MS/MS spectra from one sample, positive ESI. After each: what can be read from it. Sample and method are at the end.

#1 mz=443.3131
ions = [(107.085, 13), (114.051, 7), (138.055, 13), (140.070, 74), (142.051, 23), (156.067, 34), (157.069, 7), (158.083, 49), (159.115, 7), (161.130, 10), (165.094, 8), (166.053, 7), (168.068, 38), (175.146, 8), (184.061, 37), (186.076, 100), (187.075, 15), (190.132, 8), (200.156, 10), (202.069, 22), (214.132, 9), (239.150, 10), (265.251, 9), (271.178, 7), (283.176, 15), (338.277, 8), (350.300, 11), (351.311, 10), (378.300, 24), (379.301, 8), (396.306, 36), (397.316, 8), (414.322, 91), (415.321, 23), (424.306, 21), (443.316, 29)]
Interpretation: Tentative composition C28H43O4+. This scan alone may not settle the call. Some main peaks are unassigned, so the spectrum may be mixed. Retention 6.6 min.

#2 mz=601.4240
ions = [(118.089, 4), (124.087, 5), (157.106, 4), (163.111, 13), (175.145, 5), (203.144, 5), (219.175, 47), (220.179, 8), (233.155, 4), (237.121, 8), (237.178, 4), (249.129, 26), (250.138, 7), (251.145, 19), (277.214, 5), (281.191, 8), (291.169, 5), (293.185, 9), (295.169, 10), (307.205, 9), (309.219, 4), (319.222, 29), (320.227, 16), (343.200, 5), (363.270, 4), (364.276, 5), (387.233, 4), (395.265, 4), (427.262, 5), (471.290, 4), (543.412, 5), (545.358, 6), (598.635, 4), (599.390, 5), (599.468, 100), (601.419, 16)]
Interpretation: Tentative composition C40H57O4+. Retention 8.9 min.

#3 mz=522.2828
ions = [(95.089, 9), (107.071, 6, "C4H11O3+"), (107.091, 5), (108.057, 5), (109.103, 16), (119.088, 8), (123.117, 6, "C9H15+"), (133.106, 5), (139.110, 5), (149.139, 9), (151.147, 6), (153.138, 6), (164.153, 5), (184.070, 9), (186.104, 5), (188.073, 5), (199.112, 6, "C14H15O+"), (217.134, 5), (262.122, 6), (263.234, 11), (269.073, 4), (281.157, 5), (286.156, 6, "C14H25NO3P+"), (289.197, 5), (321.025, 5), (333.176, 5), (337.228, 10), (337.275, 100, "C21H37O3+"), (338.277, 36), (339.293, 5, "C21H39O3+"), (346.089, 5), (349.175, 6), (350.225, 4), (368.019, 4), (461.202, 5), (520.308, 5)]
Interpretation: Tentative composition C24H45NO9P+. Likely class: Glycerophospholipids. Retention 5.6 min.

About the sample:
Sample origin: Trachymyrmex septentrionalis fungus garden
Acquired on: maXis
Extract: dichloromethane:methanol 2:1
Material: fungus garden
Method: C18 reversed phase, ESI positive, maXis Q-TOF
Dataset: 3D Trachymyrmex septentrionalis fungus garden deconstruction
